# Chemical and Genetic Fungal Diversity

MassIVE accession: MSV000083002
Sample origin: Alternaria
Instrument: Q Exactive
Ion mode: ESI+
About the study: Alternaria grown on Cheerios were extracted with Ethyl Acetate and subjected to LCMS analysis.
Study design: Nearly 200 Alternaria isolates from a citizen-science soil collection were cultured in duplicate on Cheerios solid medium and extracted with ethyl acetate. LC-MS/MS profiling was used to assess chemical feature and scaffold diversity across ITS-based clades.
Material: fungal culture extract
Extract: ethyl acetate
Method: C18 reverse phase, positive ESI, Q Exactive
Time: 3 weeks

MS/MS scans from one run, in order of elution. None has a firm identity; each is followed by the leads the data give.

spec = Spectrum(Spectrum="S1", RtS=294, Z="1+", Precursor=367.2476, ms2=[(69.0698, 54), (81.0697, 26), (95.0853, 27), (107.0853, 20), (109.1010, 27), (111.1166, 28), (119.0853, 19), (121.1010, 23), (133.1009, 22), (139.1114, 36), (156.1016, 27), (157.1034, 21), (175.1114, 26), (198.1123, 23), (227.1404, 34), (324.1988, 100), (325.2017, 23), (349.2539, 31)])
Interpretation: Tentative composition C21H35O5+.
Assigned peaks: 69.0698: C5H9+; 81.0697: C6H9+; 95.0853: C7H11+; 107.0853: C8H11+; 109.1010: C8H13+; 111.1166: C8H15+; 119.0853: C9H11+; 133.1009: C10H13+; 139.1114: C9H15O+; 175.1114: C12H15O+

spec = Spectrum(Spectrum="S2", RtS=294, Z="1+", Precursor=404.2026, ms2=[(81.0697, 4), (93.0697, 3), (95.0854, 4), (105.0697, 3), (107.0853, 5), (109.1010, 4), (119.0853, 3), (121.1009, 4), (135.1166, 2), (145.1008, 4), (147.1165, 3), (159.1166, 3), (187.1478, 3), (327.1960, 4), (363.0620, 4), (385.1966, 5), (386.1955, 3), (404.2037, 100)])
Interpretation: Fragments with one fitting formula: 159.1166 C12H15+, 147.1165 C11H15+, 145.1008 C11H13+, 135.1166 C10H15+, 119.0853 C9H11+, 109.1010 C8H13+, 107.0853 C8H11+, 105.0697 C8H9+, 95.0854 C7H11+, 93.0697 C7H9+, 81.0697 C6H9+.

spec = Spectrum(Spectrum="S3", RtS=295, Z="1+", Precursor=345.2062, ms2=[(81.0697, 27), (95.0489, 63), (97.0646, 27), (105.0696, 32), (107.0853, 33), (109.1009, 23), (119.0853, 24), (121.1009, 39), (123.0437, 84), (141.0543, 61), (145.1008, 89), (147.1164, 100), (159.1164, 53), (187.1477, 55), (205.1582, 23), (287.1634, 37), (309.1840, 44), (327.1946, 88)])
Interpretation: Precursor loses H2O to 327.1946. Candidate ion formulas, none certain: C21H29O4+ 0.86; C16H34NaO4S+ 0.09. If C21H29O4+: peaks explained: 327.1946 C21H27O3+, 309.1840 C21H25O2+, 287.1634 C18H23O3+, 205.1582 C14H21O+, 187.1477 C14H19+, 159.1164 C12H15+, 147.1164 C11H15+, 145.1008 C11H13+, 141.0543 C7H9O3+, 123.0437 C7H7O2+, 119.0853 C9H11+, 109.1009 C8H13+, 107.0853 C8H11+, 105.0696 C8H9+, 97.0646 C6H9O+, 95.0489 C6H7O+, 81.0697 C6H9+.

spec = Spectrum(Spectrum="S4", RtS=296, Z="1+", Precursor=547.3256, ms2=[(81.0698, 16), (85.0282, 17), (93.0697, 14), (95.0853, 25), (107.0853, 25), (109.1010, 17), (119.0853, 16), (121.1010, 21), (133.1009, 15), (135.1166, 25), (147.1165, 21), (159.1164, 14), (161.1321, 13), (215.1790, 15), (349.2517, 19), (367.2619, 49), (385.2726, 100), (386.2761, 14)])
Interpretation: Likely formula C31H46O8 ([M+H]+, ion C31H47O8+).
Assigned peaks: 81.0698: C6H9+; 85.0282: C4H5O2+; 93.0697: C7H9+; 95.0853: C7H11+; 107.0853: C8H11+; 109.1010: C8H13+; 119.0853: C9H11+; 133.1009: C10H13+; 135.1166: C10H15+; 147.1165: C11H15+; 159.1164: C12H15+; 161.1321: C12H17+; 215.1790: C16H23+; 349.2517: C25H33O+; 367.2619: C25H35O2+; 385.2726: C25H37O3+

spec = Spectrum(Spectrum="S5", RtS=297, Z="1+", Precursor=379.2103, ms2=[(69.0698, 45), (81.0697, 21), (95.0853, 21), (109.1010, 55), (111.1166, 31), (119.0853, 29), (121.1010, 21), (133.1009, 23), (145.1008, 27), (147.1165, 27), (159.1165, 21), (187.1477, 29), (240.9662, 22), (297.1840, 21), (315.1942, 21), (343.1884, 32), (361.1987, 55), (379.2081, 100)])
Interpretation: Precursor loses 2 H2O to 343.1884, CH2O2 + H2O to 315.1942. Fragments with one fitting formula: 159.1165 C12H15+, 147.1165 C11H15+, 145.1008 C11H13+, 133.1009 C10H13+, 119.0853 C9H11+, 111.1166 C8H15+, 109.1010 C8H13+, 95.0853 C7H11+, 81.0697 C6H9+, 69.0698 C5H9+.

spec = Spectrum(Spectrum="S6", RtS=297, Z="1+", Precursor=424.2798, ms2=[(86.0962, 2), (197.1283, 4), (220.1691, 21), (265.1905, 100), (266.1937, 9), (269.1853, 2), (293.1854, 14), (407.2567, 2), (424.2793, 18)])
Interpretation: Likely formula C22H37N3O5 ([M+H]+, ion C22H38N3O5+). Likely class: Carboxylic acids and derivatives.
Assigned peaks: 197.1283: C10H17N2O2+; 220.1691: C14H22NO+; 265.1905: C15H25N2O2+; 293.1854: C16H25N2O3+; 424.2793: C22H38N3O5+ (precursor)

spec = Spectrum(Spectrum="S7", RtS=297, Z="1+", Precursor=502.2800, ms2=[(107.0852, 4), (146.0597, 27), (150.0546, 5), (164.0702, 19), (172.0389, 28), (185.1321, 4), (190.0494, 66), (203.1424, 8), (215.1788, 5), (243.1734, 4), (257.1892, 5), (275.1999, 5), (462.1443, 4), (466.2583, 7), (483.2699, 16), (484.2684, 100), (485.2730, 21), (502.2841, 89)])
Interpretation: Candidate ion formulas, none certain: C28H40NO7+ 0.56. If C28H40NO7+: fragment formulas: 484.2684 C28H38NO6+, 466.2583 C28H36NO5+, 275.1999 C18H27O2+, 257.1892 C18H25O+, 243.1734 C17H23O+, 215.1788 C16H23+, 203.1424 C14H19O+, 190.0494 C10H8NO3+, 185.1321 C14H17+, 172.0389 C10H6NO2+, 164.0702 C9H10NO2+, 150.0546 C8H8NO2+, 146.0597 C9H8NO+, 107.0852 C8H11+.

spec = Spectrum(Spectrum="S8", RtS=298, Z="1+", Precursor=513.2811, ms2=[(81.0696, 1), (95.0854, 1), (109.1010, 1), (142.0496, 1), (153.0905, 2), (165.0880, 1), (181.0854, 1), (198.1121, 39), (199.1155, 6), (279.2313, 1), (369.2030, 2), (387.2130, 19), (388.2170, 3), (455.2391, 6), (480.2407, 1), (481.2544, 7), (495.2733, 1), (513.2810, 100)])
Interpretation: Likely formula C28H42O7 ([M+Na]+, ion C28H42NaO7+).

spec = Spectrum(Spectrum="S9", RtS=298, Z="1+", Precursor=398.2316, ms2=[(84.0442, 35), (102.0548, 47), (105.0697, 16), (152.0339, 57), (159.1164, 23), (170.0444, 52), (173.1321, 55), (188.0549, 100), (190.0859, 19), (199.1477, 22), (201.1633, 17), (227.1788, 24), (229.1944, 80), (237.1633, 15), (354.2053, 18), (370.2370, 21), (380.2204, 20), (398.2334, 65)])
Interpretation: Likely formula C24H31NO4 ([M+H]+, ion C24H32NO4+). Likely class: Pyrrolines.
Structure candidates for C24H31NO4 [M+H]+, most likely first: Altercrasin E, CC=CC1C=C2C=CC3CC(C)CCC3C2(C)C(=O)C12C(=O)NC(C(C)O)C2=O, p=0.15; CC=CC=CC1C=CC2CC(C)C=CC2C1(C)C(O)=C1C(=O)NC(C(C)O)C1=O (in silico), p=0.10; none of these, p=0.75
Assigned peaks: 84.0442: C4H6NO+; 102.0548: C4H8NO2+; 105.0697: C8H9+; 152.0339: C7H6NO3+; 159.1164: C12H15+; 170.0444: C7H8NO4+; 173.1321: C13H17+; 190.0859: C11H12NO2+; 199.1477: C15H19+; 201.1633: C15H21+; 227.1788: C17H23+; 229.1944: C17H25+; 237.1633: C18H21+; 354.2053: C22H28NO3+; 370.2370: C23H32NO3+; 380.2204: C24H30NO3+; 398.2334: C24H32NO4+ (precursor)

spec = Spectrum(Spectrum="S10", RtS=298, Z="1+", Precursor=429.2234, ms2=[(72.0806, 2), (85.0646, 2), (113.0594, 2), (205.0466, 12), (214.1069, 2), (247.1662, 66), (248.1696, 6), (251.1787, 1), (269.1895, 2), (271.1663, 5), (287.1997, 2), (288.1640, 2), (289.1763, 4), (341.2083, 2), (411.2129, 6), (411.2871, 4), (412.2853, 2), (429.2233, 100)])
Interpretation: Likely formula C23H34O6 ([M+Na]+, ion C23H34NaO6+).
Assigned peaks: 205.0466: C9H10NaO4+; 247.1662: C14H24NaO2+; 271.1663: C16H24NaO2+; 289.1763: C16H26NaO3+; 411.2129: C23H32NaO5+; 429.2233: C23H34NaO6+ (precursor)

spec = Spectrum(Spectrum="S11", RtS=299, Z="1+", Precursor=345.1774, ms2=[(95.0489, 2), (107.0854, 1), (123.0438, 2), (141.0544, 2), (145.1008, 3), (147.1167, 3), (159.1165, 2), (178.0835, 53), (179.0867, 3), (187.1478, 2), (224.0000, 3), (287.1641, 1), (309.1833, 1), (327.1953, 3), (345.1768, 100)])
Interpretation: Tentative composition C17H26N2NaO4+. Another ion of the same compound would help confirm this.
Assigned peaks: 123.0438: C7H7O2+; 145.1008: C11H13+; 147.1167: C11H15+; 178.0835: C8H13NNaO2+; 345.1768: C17H26N2NaO4+ (precursor)

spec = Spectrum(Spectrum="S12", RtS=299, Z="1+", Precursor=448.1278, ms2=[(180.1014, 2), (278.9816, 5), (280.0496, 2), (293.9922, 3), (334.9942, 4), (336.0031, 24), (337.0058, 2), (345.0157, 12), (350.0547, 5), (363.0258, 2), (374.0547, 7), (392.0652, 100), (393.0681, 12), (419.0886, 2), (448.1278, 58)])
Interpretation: Reads as metal adduct ion.

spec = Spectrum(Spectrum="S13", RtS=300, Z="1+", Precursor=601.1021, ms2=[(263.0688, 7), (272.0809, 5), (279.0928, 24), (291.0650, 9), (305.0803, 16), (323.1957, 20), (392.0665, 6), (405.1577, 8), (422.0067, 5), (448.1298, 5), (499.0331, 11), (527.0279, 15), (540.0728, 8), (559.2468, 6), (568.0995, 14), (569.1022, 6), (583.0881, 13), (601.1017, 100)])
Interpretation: No annotation.

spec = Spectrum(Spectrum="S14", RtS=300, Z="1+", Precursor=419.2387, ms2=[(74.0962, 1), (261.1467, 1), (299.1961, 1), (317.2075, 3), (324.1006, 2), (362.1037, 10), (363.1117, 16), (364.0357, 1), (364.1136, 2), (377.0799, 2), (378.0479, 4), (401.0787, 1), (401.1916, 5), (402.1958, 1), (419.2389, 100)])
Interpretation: Ion formula C22H36NaO6+; adduct and structure open. This scan alone may not settle the call.

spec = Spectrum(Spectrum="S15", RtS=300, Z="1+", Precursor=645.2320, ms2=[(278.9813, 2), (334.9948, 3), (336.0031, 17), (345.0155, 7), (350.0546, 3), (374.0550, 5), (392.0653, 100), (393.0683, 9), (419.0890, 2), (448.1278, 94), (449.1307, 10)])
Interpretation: Tentative composition C33H39O13+. What was isolated is the M+2 isotope of that ion.
